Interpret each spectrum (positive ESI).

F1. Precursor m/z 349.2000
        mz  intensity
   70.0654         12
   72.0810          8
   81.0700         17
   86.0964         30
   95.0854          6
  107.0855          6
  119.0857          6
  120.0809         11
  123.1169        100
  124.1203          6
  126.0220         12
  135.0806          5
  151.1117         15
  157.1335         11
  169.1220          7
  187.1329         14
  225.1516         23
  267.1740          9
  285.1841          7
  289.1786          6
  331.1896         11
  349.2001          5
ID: Neutral losses: H2O to 331.1896. By mass alone: 123.1169 C9H15+, 120.0809 C8H10N+, 119.0857 C9H11+, 107.0855 C8H11+, 95.0854 C7H11+, 86.0964 C5H12N+, 81.0700 C6H9+, 72.0810 C4H10N+, 70.0654 C4H8N+. Retention 2.7 min.

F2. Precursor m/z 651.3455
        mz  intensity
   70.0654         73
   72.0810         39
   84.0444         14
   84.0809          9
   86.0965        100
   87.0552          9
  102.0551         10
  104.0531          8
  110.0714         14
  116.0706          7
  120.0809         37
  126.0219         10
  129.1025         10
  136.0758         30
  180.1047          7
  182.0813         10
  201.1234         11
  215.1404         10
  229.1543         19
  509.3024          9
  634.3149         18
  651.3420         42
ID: By mass alone: 120.0809 C8H10N+, 116.0706 C5H10NO2+, 102.0551 C4H8NO2+, 87.0552 C3H7N2O+, 86.0965 C5H12N+, 84.0809 C5H10N+, 84.0444 C4H6NO+, 72.0810 C4H10N+, 70.0654 C4H8N+. Retention 2.7 min.

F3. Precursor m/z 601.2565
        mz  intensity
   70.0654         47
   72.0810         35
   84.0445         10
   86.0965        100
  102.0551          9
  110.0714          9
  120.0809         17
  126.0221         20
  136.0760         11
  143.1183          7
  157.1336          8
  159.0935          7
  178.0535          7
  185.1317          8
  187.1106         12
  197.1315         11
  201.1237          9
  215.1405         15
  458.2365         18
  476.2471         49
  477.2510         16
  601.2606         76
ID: By mass alone: 120.0809 C8H10N+, 102.0551 C4H8NO2+, 86.0965 C5H12N+, 84.0445 C4H6NO+, 72.0810 C4H10N+, 70.0654 C4H8N+. Retention 2.7 min.

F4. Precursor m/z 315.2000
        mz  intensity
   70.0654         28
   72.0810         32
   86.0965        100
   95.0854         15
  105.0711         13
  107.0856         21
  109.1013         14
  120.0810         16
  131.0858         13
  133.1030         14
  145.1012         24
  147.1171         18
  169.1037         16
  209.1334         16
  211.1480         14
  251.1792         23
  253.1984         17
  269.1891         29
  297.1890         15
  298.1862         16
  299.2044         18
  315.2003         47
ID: Neutral losses: H2O to 297.1890. By mass alone: 109.1013 C8H13+, 107.0856 C8H11+, 95.0854 C7H11+, 86.0965 C5H12N+, 72.0810 C4H10N+, 70.0654 C4H8N+. Retention 2.7 min.

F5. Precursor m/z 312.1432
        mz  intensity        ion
   70.0654          7   C4H8N+
   72.0810          8  C4H10N+
   86.0965          9  C5H12N+
  120.0810          4
  124.0759         69 C7H10NO+ (C8H12O5 lost)
  125.0789          5
  126.0221         13
  126.0550          4 C6H8NO2+ (C9H14O4 lost)
  126.0915          6 C7H12NO+ (C8H10O5 lost)
  138.0915         13 C8H12NO+ (C7H10O5 lost)
  145.0649          4
  166.0863         24 C9H12NO2+ (C6H10O4 lost)
  168.1019        100 C9H14NO2+ (C6H8O4 lost)
  169.1052          6
  206.1180          4 C12H16NO2+ (C3H6O4 lost)
  234.1123         12 C13H16NO3+ (C2H6O3 lost)
  248.1278          5 C14H18NO3+ (CH2O2 + H2O lost)
  267.1725         13
  276.1226         10 C15H18NO4+ (2 H2O lost)
  294.1326         16 C15H20NO5+ (H2O lost)
  295.1355          4
  312.1431         16 C15H22NO6+ (precursor)
ID: C15H22NO6+; most likely C15H21NO6 as [M+H]+. No structure assigned. Retention 2.7 min.

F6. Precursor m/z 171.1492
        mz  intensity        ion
   55.0547         11 C4H7+ (C5H12N2O lost)
   67.0551          6 C5H7+ (C4H12N2O lost)
   69.0707          6 C5H9+ (C4H10N2O lost)
   70.0659          5 C4H8N+ (C5H11NO lost)
   72.0446         56 C3H6NO+ (C6H13N lost)
   72.0814          7 C4H10N+ (C5H9NO lost)
   81.0706          5 C6H9+ (C3H10N2O lost)
   83.0856         20 C6H11+ (C3H8N2O lost)
   86.0966         15 C5H12N+ (C4H7NO lost)
   89.0710         96 C3H9N2O+ (C6H10 lost)
   93.0702          3
   95.0863          5 C7H11+ (C2H8N2O lost)
  107.0865          4 C8H11+ (CH8N2O lost)
  109.1014         18 C8H13+ (CH6N2O lost)
  122.0206          6
  126.0928          6
  130.9681          7
  148.9770         17
  150.0145         18
  171.1492        100 C9H19N2O+ (precursor)
ID: Tentatively 3-Cyclohexyl-1,1-dimethylurea, CN(C)C(=O)NC1CCCCC1 (C9H18N2O, [M+H]+). Retention 2.7 min.
Candidates for C9H18N2O [M+H]+, with the chance of each: 3-Cyclohexyl-1,1-dimethylurea, CN(C)C(=O)NC1CCCCC1: 61% | other: 39%

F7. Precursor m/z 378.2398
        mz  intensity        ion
   70.0654         14   C4H8N+
   72.0810         78  C4H10N+
   86.0965        100  C5H12N+
   87.0997          6
  120.0809         53  C8H10N+
  121.0843          5
  166.0863         10 C9H12NO2+
  185.1651         75 C10H21N2O+ (C10H11NO3 lost)
  186.1687         10
  213.1599         29 C11H21N2O2+ (C9H11NO2 lost)
  214.1635          3
  219.1496         16 C13H19N2O+ (C7H13NO3 lost)
  233.1655          6 C14H21N2O+ (C6H11NO3 lost)
  247.1443          6 C14H19N2O2+ (C6H13NO2 lost)
  279.1696          9 C15H23N2O3+ (C5H9NO lost)
ID: Tentatively Val-Ile-Phe, CCC(C)C(NC(=O)C(N)C(C)C)C(=O)NC(Cc1ccccc1)C(=O)O or a related isomer (C20H31N3O4, [M+H]+). Class: Polypeptides. Retention 2.8 min.
Candidates for C20H31N3O4 [M+H]+, with the chance of each: Val-Leu-Phe, CC(C)CC(NC(=O)C(N)C(C)C)C(=O)NC(Cc1ccccc1)C(=O)O: 19% | Val-Ile-Phe, CCC(C)C(NC(=O)C(N)C(C)C)C(=O)NC(Cc1ccccc1)C(=O)O: 8% | other: 73%

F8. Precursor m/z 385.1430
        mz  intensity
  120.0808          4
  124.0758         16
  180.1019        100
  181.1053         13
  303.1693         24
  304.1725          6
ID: Candidate ion formulas, none certain: C17H25N2O6S+ (90% of fragment height). Retention 2.8 min.

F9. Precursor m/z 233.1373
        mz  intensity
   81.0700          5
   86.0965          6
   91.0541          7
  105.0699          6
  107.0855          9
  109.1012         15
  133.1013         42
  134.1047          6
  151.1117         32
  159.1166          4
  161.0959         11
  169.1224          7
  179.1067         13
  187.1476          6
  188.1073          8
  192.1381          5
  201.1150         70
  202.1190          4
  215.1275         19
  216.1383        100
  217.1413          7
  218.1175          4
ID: Tentative composition C11H21O5+. Some main peaks are unassigned, so the spectrum may be mixed. Retention 2.8 min.

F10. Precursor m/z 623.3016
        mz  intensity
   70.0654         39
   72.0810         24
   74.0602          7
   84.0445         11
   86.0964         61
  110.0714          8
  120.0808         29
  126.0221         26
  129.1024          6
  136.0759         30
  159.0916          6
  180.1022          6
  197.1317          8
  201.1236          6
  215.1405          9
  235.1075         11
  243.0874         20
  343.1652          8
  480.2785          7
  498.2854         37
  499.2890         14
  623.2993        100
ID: By mass alone: 159.0916 C10H11N2+, 120.0808 C8H10N+, 86.0964 C5H12N+, 84.0445 C4H6NO+, 74.0602 C3H8NO+, 72.0810 C4H10N+, 70.0654 C4H8N+. Retention 2.8 min.

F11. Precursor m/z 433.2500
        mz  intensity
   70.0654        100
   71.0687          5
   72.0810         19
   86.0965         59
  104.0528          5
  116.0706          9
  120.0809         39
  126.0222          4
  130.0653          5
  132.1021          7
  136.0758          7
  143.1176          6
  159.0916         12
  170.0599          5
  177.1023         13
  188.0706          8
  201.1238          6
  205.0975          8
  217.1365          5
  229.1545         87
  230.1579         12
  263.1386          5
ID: Candidate ion formulas, none certain: C24H37N2O3S+ (100% of fragment height). By mass alone: 159.0916 C10H11N2+, 130.0653 C9H8N+, 120.0809 C8H10N+, 116.0706 C5H10NO2+, 86.0965 C5H12N+, 72.0810 C4H10N+, 70.0654 C4H8N+. Retention 2.8 min.

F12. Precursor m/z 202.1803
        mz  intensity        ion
   56.9657          7
   57.0703         30 C4H9+ (C7H15NO2 lost)
   60.0452          4 C2H6NO+ (C9H18O lost)
   71.0858         30 C5H11+ (C6H13NO2 lost)
   72.0448          6 C3H6NO+ (C8H18O lost)
   72.0810          8 C4H10N+ (C7H14O2 lost)
   84.0445          9 C4H6NO+ (C7H18O lost)
   84.0816          4 C5H10N+ (C6H14O2 lost)
   86.0965         17 C5H12N+ (C6H12O2 lost)
   90.0549         33 C3H8NO2+ (C8H16 lost)
  118.0866          6 C5H12NO2+ (C6H12 lost)
  126.0566         19
  138.0552         13
  142.1591         44 C9H20N+ (C2H4O2 lost)
  143.1644          6
  144.0656          6
  159.0336          4
  168.0368         53
  171.0756          2
  177.0422         30
  180.0817          3
  202.1804        100 C11H24NO2+ (precursor)
ID: C11H24NO2+; most likely C11H23NO2 as [M+H]+. No structure assigned. Class: Carboxylic acids and derivatives. Retention 2.8 min.

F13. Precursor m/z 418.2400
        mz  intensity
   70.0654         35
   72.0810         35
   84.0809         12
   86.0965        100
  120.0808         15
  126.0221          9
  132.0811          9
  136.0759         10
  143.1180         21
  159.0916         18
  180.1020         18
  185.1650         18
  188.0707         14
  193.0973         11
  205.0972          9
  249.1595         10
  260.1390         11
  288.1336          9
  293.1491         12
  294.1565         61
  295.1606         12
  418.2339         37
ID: By mass alone: 159.0916 C10H11N2+, 132.0811 C9H10N+, 120.0808 C8H10N+, 86.0965 C5H12N+, 84.0809 C5H10N+, 72.0810 C4H10N+, 70.0654 C4H8N+. Retention 2.8 min.

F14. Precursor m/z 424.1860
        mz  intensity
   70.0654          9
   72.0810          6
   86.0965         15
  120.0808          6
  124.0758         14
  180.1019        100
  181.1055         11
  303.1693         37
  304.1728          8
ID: Candidate ion formulas, none certain: C23H26N3O5+ (92% of fragment height). The first would be C23H25N3O5 as [M+H]+. Assuming C23H26N3O5+: assigned ions: 303.1693 C17H23N2O3+, 180.1019 C10H14NO2+, 124.0758 C7H10NO+, 120.0808 C8H10N+, 86.0965 C5H12N+, 72.0810 C4H10N+, 70.0654 C4H8N+. Retention 2.8 min.

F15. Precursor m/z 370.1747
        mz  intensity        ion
   70.0654         26   C4H8N+
   72.0810         14  C4H10N+
   81.0700          5    C6H9+
   84.0808          5  C5H10N+
   86.0965         42  C5H12N+
   93.0697          4    C7H9+
   95.0856          5   C7H11+
  107.0856          5   C8H11+
  110.0713          5  C5H8N3+
  116.0707          7 C5H10NO2+
  120.0809        100  C8H10N+
  121.0843         10
  126.0220         12
  136.0758          5 C8H10NO+
  145.1014          5  C11H13+
  157.1337          5 C8H17N2O+
  166.0863         24 C9H12NO2+
  177.1023         75 C10H13N2O+ (C10H11NO3 lost)
  178.1059          9
  205.1004          9 C16H13+ (C4H11N3O4 lost)
  245.1167         11 C15H17O3+ (C5H7N3O lost)
  247.1324         16 C15H19O3+ (C5H5N3O lost)
ID: Tentatively Gly-Phe-Phe, NCC(=O)NC(Cc1ccccc1)C(=O)NC(Cc1ccccc1)C(=O)O or a related isomer (C20H23N3O4, [M+H]+). Retention 2.8 min.
Candidates for C20H23N3O4 [M+H]+, with the chance of each: Gly-Phe-Phe, NCC(=O)NC(Cc1ccccc1)C(=O)NC(Cc1ccccc1)C(=O)O: 66% | Phe-Gly-Phe, NC(Cc1ccccc1)C(=O)NCC(=O)NC(Cc1ccccc1)C(=O)O: 4% | other: 30%

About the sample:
Sample origin: Mus musculus
MS platform: Q Exactive
Study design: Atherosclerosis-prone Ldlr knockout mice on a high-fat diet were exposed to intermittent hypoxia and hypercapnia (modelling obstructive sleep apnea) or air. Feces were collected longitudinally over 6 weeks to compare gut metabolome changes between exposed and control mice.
This injection: health: obstructive sleep apnea model; medium: high-fat diet; genotype: Ldlr knockout; material: feces; method: RPLC positive mode Q Exactive; time: age 16 weeks; treatment: intermittent hypoxia and hypercapnia
Project: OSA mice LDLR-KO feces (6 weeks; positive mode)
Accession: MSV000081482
